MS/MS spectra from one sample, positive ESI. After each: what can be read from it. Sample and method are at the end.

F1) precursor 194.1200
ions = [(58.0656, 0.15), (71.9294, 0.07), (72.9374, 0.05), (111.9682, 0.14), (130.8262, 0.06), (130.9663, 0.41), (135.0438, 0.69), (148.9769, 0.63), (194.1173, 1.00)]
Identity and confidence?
C11H16NO2+; most likely C11H15NO2 as [M+H]+. No structure assigned. It comes off at 9.3 min.

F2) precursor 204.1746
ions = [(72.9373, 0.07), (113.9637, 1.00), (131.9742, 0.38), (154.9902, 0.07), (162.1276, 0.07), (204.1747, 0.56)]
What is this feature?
Tentative composition C14H22N+. A better scan would help confirm this. Much of the strong signal is not assigned to this ion. It comes off at 9.3 min.

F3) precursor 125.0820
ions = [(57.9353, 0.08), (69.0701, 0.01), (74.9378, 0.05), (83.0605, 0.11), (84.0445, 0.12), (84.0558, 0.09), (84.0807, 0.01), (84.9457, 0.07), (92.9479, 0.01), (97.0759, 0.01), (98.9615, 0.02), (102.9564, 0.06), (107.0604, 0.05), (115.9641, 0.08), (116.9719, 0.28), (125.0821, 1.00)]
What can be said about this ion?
By mass alone: 84.0558 C3H6N3+, 84.0445 C4H6NO+, 83.0605 C4H7N2+. Often a marker: 84.0445 (glutamate or glutamine fragment); isomers are possible. It comes off at 9.0 min.

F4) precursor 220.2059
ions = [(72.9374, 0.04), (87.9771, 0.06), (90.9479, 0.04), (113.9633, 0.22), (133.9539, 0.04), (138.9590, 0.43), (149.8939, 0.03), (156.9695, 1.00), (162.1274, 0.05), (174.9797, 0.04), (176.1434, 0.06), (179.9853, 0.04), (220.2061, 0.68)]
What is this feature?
Reads as inorganic or metal-containing ion. It comes off at 9.1 min.

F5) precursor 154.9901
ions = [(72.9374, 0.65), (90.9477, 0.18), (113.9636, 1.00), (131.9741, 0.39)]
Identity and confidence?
Reads as inorganic or metal-containing ion. It comes off at 9.1 min.

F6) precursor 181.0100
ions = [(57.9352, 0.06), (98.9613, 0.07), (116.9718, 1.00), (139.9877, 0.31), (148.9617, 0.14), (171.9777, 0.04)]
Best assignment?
Reads as inorganic or metal-containing ion. It comes off at 9.5 min.

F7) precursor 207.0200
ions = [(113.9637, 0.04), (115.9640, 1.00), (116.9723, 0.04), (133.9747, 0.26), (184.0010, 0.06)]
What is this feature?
Reads as inorganic or metal-containing ion. A better scan would help confirm this. It comes off at 9.3 min.

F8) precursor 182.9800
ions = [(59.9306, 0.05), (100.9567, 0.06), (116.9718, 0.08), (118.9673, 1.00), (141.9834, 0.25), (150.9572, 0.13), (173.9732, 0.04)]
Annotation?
Reads as inorganic or metal-containing ion. It comes off at 9.0 min.

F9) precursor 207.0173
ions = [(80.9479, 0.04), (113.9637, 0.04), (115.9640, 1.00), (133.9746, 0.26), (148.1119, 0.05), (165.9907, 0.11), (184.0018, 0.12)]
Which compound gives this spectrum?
Reads as inorganic or metal-containing ion. A better scan would help confirm this. It comes off at 9.2 min.

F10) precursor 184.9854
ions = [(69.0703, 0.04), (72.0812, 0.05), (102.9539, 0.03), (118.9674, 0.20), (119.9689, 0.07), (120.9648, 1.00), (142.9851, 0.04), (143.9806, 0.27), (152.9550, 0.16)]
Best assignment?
Reads as inorganic or metal-containing ion. It comes off at 9.2 min.

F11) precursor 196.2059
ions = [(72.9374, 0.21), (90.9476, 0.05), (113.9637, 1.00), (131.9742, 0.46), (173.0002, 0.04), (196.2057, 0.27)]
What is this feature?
Reads as inorganic or metal-containing ion. It comes off at 9.1 min.

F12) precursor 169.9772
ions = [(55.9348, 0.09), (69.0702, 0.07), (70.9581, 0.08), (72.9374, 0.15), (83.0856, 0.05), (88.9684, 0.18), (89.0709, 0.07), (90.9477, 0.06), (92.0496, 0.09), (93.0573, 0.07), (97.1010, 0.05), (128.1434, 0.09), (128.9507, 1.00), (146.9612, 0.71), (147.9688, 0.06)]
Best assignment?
Reads as inorganic or metal-containing ion. It comes off at 9.0 min.

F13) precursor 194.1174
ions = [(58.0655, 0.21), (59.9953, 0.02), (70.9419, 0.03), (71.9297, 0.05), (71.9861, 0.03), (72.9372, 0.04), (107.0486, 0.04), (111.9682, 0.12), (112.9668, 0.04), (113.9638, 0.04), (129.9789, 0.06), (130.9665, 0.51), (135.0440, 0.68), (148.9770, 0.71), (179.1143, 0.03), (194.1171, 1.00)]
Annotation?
Tentative composition C11H16NO2+. It comes off at 9.1 min.

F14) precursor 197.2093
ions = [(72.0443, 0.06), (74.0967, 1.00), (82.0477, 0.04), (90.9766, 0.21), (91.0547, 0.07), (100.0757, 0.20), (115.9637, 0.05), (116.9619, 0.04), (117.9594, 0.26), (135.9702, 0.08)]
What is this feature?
No annotation. It comes off at 9.2 min.

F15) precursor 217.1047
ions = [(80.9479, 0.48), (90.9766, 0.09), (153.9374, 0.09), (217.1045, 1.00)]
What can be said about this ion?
Reads as inorganic or metal-containing ion. It comes off at 9.3 min.

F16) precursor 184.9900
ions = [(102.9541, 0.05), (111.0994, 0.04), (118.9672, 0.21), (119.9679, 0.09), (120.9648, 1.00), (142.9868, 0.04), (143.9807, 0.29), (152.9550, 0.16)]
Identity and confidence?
Reads as inorganic or metal-containing ion. It comes off at 9.4 min.

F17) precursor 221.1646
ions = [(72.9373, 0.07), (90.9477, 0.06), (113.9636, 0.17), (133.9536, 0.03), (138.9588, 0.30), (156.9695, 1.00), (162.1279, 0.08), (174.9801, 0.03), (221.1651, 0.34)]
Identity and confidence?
Reads as inorganic or metal-containing ion. It comes off at 9.1 min.

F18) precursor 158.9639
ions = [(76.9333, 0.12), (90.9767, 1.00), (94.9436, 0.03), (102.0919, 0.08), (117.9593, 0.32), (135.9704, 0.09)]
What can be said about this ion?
Reads as inorganic or metal-containing ion. It comes off at 9.0 min.

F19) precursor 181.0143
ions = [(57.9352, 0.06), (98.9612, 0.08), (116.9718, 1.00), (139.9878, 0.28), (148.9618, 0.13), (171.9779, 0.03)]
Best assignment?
Reads as inorganic or metal-containing ion. It comes off at 9.1 min.

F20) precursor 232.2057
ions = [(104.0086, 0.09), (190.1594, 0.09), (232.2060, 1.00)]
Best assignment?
Composition C16H26N+; not identified further. A better scan would help confirm this. It comes off at 9.0 min.
Annotated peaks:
232.2060 = precursor
190.1594 = C13H20N+ (C3H6 lost)

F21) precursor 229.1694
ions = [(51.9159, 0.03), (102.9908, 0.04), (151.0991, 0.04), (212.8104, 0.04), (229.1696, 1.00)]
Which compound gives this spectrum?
Tentative composition C15H21N2+. A better scan would help confirm this. It comes off at 9.2 min.

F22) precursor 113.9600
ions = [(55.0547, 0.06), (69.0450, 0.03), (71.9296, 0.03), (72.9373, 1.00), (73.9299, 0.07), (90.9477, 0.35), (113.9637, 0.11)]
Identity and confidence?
Reads as inorganic or metal-containing ion. It comes off at 9.2 min.

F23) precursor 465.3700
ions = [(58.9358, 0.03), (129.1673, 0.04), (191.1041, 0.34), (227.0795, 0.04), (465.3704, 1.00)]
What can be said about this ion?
Tentative composition C30H50NaO2+. It comes off at 9.1 min.
Annotated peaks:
465.3704 = precursor
191.1041 = C10H16NaO2+

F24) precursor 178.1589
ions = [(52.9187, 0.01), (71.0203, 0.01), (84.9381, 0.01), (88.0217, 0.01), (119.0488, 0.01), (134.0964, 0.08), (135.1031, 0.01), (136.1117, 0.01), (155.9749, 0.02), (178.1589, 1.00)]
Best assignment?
C12H20N+; most likely C12H19N as [M+H]+. No structure assigned. It comes off at 9.3 min.
Annotated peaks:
178.1589 = precursor
136.1117 = C9H14N+ (C3H6 lost)
134.0964 = C9H12N+ (C3H8 lost)

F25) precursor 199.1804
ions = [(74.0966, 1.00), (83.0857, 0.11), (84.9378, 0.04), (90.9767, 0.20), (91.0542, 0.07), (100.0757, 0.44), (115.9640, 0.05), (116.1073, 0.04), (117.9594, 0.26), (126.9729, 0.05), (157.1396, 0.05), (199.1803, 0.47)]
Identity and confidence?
Tentative composition C11H23N2O+. It comes off at 9.0 min.
Annotated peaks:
199.1803 = precursor
116.1073 = C6H14NO+ (C5H9N lost)
100.0757 = C5H10NO+ (C6H13N lost)
91.0542 = C7H7+
83.0857 = C6H11+
74.0966 = C4H12N+
Chance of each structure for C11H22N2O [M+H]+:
0.49 3-cyclohexyl-1,1-diethylurea, CCN(CC)C(=O)NC1CCCCC1
0.51 not listed

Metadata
Source: Rattus
MS platform: Q Exactive
Preparation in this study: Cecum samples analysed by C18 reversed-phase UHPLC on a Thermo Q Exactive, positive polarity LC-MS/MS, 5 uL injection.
Material: cecum
Method: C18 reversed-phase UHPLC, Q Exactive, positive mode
Data set: SEED - Rat Cecum
